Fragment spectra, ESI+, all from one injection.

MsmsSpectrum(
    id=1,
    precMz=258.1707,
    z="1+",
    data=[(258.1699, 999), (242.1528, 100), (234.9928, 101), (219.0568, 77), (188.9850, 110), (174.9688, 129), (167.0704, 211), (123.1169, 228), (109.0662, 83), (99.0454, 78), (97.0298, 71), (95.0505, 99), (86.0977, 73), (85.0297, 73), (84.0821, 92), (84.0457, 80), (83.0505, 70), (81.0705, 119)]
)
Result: Ion formula probably C13H24NO4+. A better scan would help confirm this. Eluted at 43 s.

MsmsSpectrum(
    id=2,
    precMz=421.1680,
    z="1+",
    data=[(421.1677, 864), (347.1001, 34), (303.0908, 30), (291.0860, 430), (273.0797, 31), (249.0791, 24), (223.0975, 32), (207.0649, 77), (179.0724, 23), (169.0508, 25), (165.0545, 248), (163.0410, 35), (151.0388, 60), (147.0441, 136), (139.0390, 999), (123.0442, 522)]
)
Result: [M+Na]+ of C16H30O11; a weak lead is CCCCOC1OC(CO)C(OC2OC(CO)C(O)C(O)C2O)C(O)C1O or something close to it. Another ion of the same compound would help confirm this. Eluted at 86 s.
Peaks:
m/z 421.1677 C16H30NaO11+ precursor
m/z 207.0649 C11H11O4+
m/z 165.0545 C9H9O3+
m/z 151.0388 C8H7O3+
m/z 147.0441 C9H7O2+
m/z 139.0390 C7H7O3+
m/z 123.0442 C7H7O2+

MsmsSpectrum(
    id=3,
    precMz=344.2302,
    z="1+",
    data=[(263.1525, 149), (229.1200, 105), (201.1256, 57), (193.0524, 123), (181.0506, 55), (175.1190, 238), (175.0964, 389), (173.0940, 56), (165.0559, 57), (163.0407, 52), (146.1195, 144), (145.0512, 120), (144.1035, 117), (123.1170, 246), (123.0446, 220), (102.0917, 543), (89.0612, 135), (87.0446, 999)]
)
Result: Low-mass fragments fit 123.1170 C9H15+, 123.0446 C7H7O2+, 102.0917 C5H12NO+, 87.0446 C4H7O2+. Eluted at 86 s.

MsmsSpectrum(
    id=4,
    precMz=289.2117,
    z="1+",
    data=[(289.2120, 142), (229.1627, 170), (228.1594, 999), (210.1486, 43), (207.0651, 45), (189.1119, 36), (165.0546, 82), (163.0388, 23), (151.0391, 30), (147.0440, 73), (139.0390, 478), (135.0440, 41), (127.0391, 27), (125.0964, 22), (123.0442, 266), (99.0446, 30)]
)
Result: Ion formula probably C14H29N2O4+. Eluted at 122 s.
Possible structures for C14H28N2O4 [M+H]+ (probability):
0.16 C[N+](C)([O-])CCCNC(=O)CCCCCCCC(=O)O (in silico)
0.84 not listed
Peaks:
m/z 289.2120 C14H29N2O4+ precursor
m/z 228.1594 C12H22NO3+ loss of C2H7NO
m/z 210.1486 C12H20NO2+ loss of C2H9NO2
m/z 147.0440 C9H7O2+
m/z 139.0390 C7H7O3+
m/z 135.0440 C8H7O2+
m/z 123.0442 C7H7O2+

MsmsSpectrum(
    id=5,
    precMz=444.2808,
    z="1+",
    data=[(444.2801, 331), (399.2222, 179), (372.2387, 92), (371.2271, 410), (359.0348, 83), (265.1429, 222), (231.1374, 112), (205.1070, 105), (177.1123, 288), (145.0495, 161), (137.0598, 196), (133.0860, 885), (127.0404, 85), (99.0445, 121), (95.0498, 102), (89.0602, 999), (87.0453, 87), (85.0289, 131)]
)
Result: Ion C19H42NO10+, likely [M+NH4]+ of C19H38O10; structure open. A better scan would help confirm this. Eluted at 142 s.
Peaks:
m/z 444.2801 C19H42NO10+ precursor
m/z 399.2222 C17H35O10+ loss of C2H7N
m/z 372.2387 C19H34NO6+ loss of H8O4
m/z 371.2271 C16H35O9+ loss of C3H7NO
m/z 231.1374 C15H19O2+
m/z 205.1070 C9H17O5+
m/z 177.1123 C8H17O4+
m/z 145.0495 C6H9O4+
m/z 137.0598 C8H9O2+
m/z 99.0445 C5H7O2+
m/z 95.0498 C6H7O+
m/z 89.0602 C4H9O2+
m/z 85.0289 C4H5O2+

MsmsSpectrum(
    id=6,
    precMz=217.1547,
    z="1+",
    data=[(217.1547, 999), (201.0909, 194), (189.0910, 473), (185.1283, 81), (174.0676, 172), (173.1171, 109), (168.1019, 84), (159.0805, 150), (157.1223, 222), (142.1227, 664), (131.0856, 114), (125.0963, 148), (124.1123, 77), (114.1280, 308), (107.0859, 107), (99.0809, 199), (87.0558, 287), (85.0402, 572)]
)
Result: Ion formula probably C10H21N2O3+. Eluted at 154 s.
Peaks:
m/z 217.1547 C10H21N2O3+ precursor
m/z 185.1283 C9H17N2O2+ loss of CH4O
m/z 173.1171 C9H17O3+ loss of CH4N2
m/z 168.1019 C9H14NO2+ loss of CH7NO
m/z 157.1223 C9H17O2+ loss of CH4N2O
m/z 142.1227 C8H16NO+ loss of C2H5NO2
m/z 125.0963 C8H13O+ loss of C2H8N2O2
m/z 124.1123 C8H14N+ loss of C2H7NO3
m/z 114.1280 C7H16N+
m/z 107.0859 C8H11+
m/z 99.0809 C6H11O+
m/z 87.0558 C3H7N2O+
m/z 85.0402 C3H5N2O+

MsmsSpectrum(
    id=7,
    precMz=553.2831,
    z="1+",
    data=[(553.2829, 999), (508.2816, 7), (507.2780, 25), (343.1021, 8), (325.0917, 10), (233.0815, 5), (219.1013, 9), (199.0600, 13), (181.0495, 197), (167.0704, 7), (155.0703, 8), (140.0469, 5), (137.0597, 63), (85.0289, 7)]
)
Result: Ion formula probably C23H46NaO13+. Another ion of the same compound would help confirm this. Eluted at 158 s.
Peaks:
m/z 553.2829 C23H46NaO13+ precursor
m/z 507.2780 C22H44NaO11+ loss of CH2O2
m/z 219.1013 C13H15O3+
m/z 199.0600 C9H11O5+
m/z 181.0495 C9H9O4+
m/z 155.0703 C8H11O3+
m/z 137.0597 C8H9O2+

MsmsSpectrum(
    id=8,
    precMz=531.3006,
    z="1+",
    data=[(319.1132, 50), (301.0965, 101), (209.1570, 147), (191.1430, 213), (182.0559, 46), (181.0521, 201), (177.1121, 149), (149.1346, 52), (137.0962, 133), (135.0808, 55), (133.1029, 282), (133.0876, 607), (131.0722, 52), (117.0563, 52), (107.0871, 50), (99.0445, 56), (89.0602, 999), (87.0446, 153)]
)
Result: Ion C23H47O13+, likely [M+H]+ of C23H46O13; structure open. A better scan would help confirm this. Eluted at 161 s.
Possible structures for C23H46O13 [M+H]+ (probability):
0.21 O=C(O)CCOCCOCCOCCOCCOCCOCCOCCOCCOCCOCCO
0.20 COC(=O)COCCOCCOCCOCCOCCOCCOCCOCCOCCOCCO
0.59 not listed
Peaks:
m/z 191.1430 C13H19O+
m/z 177.1121 C8H17O4+
m/z 137.0962 C9H13O+
m/z 135.0808 C9H11O+
m/z 99.0445 C5H7O2+
m/z 89.0602 C4H9O2+
m/z 87.0446 C4H7O2+

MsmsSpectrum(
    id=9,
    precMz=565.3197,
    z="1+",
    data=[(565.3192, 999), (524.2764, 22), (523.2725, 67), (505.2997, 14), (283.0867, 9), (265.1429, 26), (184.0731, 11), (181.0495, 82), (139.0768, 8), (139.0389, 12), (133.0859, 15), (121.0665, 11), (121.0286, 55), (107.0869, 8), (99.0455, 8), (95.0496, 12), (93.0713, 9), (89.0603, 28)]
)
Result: Ion C25H50NaO12+, likely [M+Na]+ of C25H50O12; structure open. Likely class: Organooxygen compounds. Another ion of the same compound would help confirm this. Eluted at 181 s.
Peaks:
m/z 565.3192 C25H50NaO12+ precursor
m/z 523.2725 C22H44NaO12+ loss of C3H6
m/z 505.2997 C23H46NaO10+ loss of C2H4O2
m/z 265.1429 C15H21O4+
m/z 184.0731 C9H12O4+•
m/z 181.0495 C9H9O4+
m/z 139.0389 C7H7O3+
m/z 121.0286 C7H5O2+
m/z 95.0496 C6H7O+
m/z 89.0603 C4H9O2+

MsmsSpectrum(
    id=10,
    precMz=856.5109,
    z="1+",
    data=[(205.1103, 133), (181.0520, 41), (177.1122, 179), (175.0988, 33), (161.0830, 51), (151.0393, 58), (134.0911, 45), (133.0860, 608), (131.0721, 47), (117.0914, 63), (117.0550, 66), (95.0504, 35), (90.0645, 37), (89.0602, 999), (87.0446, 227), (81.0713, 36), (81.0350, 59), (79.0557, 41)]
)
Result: Low-mass fragments fit 117.0914 C6H13O2+, 117.0550 C5H9O3+, 89.0602 C4H9O2+, 87.0446 C4H7O2+. Commonly read as 89.0602 (polyethylene glycol unit), though other structures fit. Eluted at 183 s.

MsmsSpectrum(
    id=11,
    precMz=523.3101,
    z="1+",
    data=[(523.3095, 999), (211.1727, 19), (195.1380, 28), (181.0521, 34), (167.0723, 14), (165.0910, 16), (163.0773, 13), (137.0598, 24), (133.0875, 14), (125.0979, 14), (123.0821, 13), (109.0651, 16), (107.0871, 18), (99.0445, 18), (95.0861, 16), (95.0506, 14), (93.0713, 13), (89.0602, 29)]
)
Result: Ion formula C23H48NaO11+; adduct and structure open. Another ion of the same compound would help confirm this. Eluted at 186 s.

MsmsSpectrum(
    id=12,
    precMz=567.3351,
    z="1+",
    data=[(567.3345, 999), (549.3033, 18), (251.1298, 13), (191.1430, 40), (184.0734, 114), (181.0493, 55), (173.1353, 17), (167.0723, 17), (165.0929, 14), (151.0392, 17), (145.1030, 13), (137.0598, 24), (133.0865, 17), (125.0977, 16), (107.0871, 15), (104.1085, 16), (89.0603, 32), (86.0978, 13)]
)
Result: Low-mass fragments fit 89.0603 C4H9O2+. Commonly read as 89.0603 (polyethylene glycol unit), though other structures fit. Eluted at 190 s.

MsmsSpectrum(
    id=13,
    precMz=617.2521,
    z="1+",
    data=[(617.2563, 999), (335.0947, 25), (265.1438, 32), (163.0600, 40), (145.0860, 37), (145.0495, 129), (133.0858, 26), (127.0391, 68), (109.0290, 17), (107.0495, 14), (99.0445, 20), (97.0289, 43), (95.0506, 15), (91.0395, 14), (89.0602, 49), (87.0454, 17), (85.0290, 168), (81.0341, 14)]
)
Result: Low-mass fragments fit 145.0860 C7H13O3+, 127.0391 C6H7O3+, 109.0290 C6H5O2+, 107.0495 C7H7O+, 99.0445 C5H7O2+, 97.0289 C5H5O2+, 91.0395 C3H7O3+, 89.0602 C4H9O2+, 85.0290 C4H5O2+, 81.0341 C5H5O+. Commonly read as 89.0602 (polyethylene glycol unit), though other structures fit. Eluted at 198 s.

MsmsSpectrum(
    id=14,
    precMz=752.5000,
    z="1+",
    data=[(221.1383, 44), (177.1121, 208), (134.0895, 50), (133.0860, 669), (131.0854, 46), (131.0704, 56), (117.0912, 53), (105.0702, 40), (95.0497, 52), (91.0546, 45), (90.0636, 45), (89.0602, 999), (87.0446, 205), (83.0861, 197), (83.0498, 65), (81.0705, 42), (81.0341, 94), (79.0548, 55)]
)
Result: Ion formula probably C34H74NO16+. Eluted at 199 s.
Peaks:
m/z 221.1383 C10H21O5+
m/z 177.1121 C8H17O4+
m/z 131.0854 C10H11+
m/z 131.0704 C6H11O3+
m/z 117.0912 C6H13O2+
m/z 105.0702 C8H9+
m/z 95.0497 C6H7O+
m/z 91.0546 C7H7+
m/z 89.0602 C4H9O2+
m/z 87.0446 C4H7O2+
m/z 83.0861 C6H11+
m/z 83.0498 C5H7O+
m/z 81.0705 C6H9+
m/z 81.0341 C5H5O+
m/z 79.0548 C6H7+

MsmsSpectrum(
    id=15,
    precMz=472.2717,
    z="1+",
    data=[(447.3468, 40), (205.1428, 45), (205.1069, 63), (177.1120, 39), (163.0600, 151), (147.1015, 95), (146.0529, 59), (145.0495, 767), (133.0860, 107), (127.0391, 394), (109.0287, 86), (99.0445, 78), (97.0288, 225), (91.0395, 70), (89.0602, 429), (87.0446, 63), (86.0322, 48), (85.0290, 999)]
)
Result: Low-mass fragments fit 127.0391 C6H7O3+, 109.0287 C6H5O2+, 99.0445 C5H7O2+, 97.0288 C5H5O2+, 91.0395 C3H7O3+, 89.0602 C4H9O2+, 87.0446 C4H7O2+, 85.0290 C4H5O2+. Commonly read as 89.0602 (polyethylene glycol unit), though other structures fit. Eluted at 202 s.

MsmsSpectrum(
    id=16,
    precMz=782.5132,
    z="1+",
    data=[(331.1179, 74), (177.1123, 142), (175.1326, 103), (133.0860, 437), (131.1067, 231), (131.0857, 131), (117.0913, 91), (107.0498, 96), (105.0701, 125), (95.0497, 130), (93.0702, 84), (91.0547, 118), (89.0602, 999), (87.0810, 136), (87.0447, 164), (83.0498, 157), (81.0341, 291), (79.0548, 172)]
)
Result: Low-mass fragments fit 131.1067 C7H15O2+, 131.0857 C10H11+, 117.0913 C6H13O2+, 107.0498 C7H7O+, 105.0701 C8H9+, 95.0497 C6H7O+, 93.0702 C7H9+, 91.0547 C7H7+, 89.0602 C4H9O2+, 87.0810 C5H11O+, 87.0447 C4H7O2+, 83.0498 C5H7O+, 81.0341 C5H5O+, 79.0548 C6H7+. Commonly read as 89.0602 (polyethylene glycol unit), though other structures fit. Eluted at 203 s.

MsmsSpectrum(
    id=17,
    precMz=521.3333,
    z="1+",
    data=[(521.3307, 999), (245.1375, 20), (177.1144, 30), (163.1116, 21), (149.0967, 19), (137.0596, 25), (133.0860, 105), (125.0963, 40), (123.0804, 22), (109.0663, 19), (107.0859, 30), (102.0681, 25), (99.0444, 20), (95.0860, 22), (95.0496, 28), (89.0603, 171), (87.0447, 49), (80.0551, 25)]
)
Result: Low-mass fragments fit 149.0967 C10H13O+, 125.0963 C8H13O+, 107.0859 C8H11+, 99.0444 C5H7O2+, 95.0860 C7H11+, 95.0496 C6H7O+, 89.0603 C4H9O2+, 87.0447 C4H7O2+. Commonly read as 89.0603 (polyethylene glycol unit), though other structures fit. Tentative formulas, best first: C26H49O10+, score 0.34; C27H45N4O6+, score 0.15. Eluted at 208 s.

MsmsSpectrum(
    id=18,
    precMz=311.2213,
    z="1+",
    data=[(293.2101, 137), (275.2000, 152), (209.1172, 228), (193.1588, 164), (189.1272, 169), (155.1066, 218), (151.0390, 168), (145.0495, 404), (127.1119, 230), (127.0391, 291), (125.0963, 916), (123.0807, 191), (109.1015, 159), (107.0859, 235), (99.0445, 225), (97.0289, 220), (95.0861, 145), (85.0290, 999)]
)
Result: Mass differences fit H2O to 293.2101, 2 H2O to 275.2000. Low-mass fragments fit 127.1119 C8H15O+, 127.0391 C6H7O3+, 125.0963 C8H13O+, 123.0807 C8H11O+, 109.1015 C8H13+, 107.0859 C8H11+, 99.0445 C5H7O2+, 97.0289 C5H5O2+, 95.0861 C7H11+, 85.0290 C4H5O2+. Eluted at 209 s.

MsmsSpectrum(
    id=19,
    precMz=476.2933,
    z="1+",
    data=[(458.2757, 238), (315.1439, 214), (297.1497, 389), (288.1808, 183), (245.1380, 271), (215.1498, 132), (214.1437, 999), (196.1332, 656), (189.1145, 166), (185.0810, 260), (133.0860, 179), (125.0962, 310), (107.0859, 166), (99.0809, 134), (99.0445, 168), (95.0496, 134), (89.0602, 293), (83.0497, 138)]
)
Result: Low-mass fragments fit 125.0962 C8H13O+, 107.0859 C8H11+, 99.0809 C6H11O+, 99.0445 C5H7O2+, 95.0496 C6H7O+, 89.0602 C4H9O2+, 83.0497 C5H7O+. Commonly read as 89.0602 (polyethylene glycol unit), though other structures fit. Eluted at 210 s.

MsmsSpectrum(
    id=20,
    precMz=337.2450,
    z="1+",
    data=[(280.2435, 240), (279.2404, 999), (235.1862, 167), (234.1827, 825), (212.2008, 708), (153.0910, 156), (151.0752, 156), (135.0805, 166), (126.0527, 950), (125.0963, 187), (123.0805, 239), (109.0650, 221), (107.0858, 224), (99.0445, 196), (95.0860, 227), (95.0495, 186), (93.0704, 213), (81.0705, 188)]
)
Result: Low-mass fragments fit 135.0805 C9H11O+, 125.0963 C8H13O+, 123.0805 C8H11O+, 109.0650 C7H9O+, 107.0858 C8H11+, 99.0445 C5H7O2+, 95.0860 C7H11+, 95.0495 C6H7O+, 93.0704 C7H9+, 81.0705 C6H9+. Eluted at 220 s.

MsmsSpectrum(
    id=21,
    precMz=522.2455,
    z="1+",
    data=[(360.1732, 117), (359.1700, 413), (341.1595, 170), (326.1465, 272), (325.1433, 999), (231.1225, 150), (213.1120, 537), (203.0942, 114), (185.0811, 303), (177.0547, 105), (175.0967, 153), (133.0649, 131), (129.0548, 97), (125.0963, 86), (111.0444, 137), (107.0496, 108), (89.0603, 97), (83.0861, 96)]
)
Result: Low-mass fragments fit 129.0548 C6H9O3+, 125.0963 C8H13O+, 111.0444 C6H7O2+, 107.0496 C7H7O+, 89.0603 C4H9O2+, 83.0861 C6H11+. Tentative formulas, best first: C23H41NO10P+, score 0.32. Eluted at 223 s.

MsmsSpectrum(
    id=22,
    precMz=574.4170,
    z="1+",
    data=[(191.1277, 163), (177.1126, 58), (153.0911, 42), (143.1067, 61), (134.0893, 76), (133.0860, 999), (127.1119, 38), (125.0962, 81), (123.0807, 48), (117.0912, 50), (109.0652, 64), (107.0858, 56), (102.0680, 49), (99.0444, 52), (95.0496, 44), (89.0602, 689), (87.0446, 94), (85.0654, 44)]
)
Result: Ion C27H60NO11+, likely [M+NH4]+ of C27H56O11; structure open. Likely class: Organooxygen compounds. Eluted at 225 s.
Possible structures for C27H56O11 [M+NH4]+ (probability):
0.14 CC(CO)OCC(C)OCC(C)OCC(C)OCC(C)OCC(C)OCC(C)OCCOCCOCCO (in silico)
0.86 not listed
Peaks:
m/z 191.1277 C9H19O4+
m/z 177.1126 C8H17O4+
m/z 153.0911 C9H13O2+
m/z 143.1067 C8H15O2+
m/z 125.0962 C8H13O+
m/z 123.0807 C8H11O+
m/z 117.0912 C6H13O2+
m/z 109.0652 C7H9O+
m/z 107.0858 C8H11+
m/z 99.0444 C5H7O2+
m/z 95.0496 C6H7O+
m/z 89.0602 C4H9O2+
m/z 87.0446 C4H7O2+
m/z 85.0654 C5H9O+

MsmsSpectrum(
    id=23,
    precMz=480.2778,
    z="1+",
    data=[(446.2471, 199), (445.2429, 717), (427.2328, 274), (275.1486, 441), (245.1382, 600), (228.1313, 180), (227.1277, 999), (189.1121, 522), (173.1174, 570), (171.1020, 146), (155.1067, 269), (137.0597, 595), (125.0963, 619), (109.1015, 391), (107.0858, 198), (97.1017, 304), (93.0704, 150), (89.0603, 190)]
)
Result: Ion formula probably C22H42NO10+. Eluted at 227 s.
Peaks:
m/z 445.2429 C22H37O9+ loss of H2O + NH3
m/z 427.2328 C22H35O8+ loss of 2 H2O + NH3
m/z 275.1486 C13H23O6+
m/z 245.1382 C12H21O5+
m/z 227.1277 C12H19O4+
m/z 189.1121 C9H17O4+
m/z 173.1174 C9H17O3+
m/z 171.1020 C9H15O3+
m/z 155.1067 C9H15O2+
m/z 137.0597 C8H9O2+
m/z 125.0963 C8H13O+
m/z 109.1015 C8H13+
m/z 107.0858 C8H11+
m/z 97.1017 C7H13+
m/z 93.0704 C7H9+
m/z 89.0603 C4H9O2+

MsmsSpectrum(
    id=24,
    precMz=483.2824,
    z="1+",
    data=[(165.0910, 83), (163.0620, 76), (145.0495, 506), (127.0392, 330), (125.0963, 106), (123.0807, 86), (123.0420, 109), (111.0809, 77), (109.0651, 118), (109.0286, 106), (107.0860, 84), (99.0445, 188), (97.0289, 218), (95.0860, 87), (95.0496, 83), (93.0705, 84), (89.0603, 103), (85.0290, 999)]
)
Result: Ion formula probably C22H43O11+. Another ion of the same compound would help confirm this. Eluted at 242 s.
Peaks:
m/z 165.0910 C10H13O2+
m/z 145.0495 C6H9O4+
m/z 127.0392 C6H7O3+
m/z 125.0963 C8H13O+
m/z 123.0807 C8H11O+
m/z 111.0809 C7H11O+
m/z 109.0651 C7H9O+
m/z 109.0286 C6H5O2+
m/z 107.0860 C8H11+
m/z 99.0445 C5H7O2+
m/z 97.0289 C5H5O2+
m/z 95.0860 C7H11+
m/z 95.0496 C6H7O+
m/z 93.0705 C7H9+
m/z 89.0603 C4H9O2+
m/z 85.0290 C4H5O2+

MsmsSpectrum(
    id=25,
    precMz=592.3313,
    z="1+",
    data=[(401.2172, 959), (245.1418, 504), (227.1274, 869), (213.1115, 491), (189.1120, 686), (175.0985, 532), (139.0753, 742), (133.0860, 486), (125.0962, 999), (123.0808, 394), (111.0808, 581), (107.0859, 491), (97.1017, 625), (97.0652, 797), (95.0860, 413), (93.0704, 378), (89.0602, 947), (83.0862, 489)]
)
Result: Ion formula probably C28H50NO12+. Another ion of the same compound would help confirm this. Eluted at 251 s.
Peaks:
m/z 401.2172 C20H33O8+
m/z 245.1418 C15H19NO2+•
m/z 227.1274 C12H19O4+
m/z 213.1115 C11H17O4+
m/z 189.1120 C9H17O4+
m/z 175.0985 C11H13NO+•
m/z 139.0753 C8H11O2+
m/z 125.0962 C8H13O+
m/z 123.0808 C8H11O+
m/z 111.0808 C7H11O+
m/z 107.0859 C8H11+
m/z 97.1017 C7H13+
m/z 97.0652 C6H9O+
m/z 95.0860 C7H11+
m/z 93.0704 C7H9+
m/z 89.0602 C4H9O2+
m/z 83.0862 C6H11+

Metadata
Listed for the study as a whole: Homo sapiens, environmental samples
Acquired on: Orbitrap (Q-Exactive)
Preparation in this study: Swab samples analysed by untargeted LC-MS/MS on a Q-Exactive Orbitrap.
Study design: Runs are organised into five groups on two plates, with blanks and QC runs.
Material: swab
Repository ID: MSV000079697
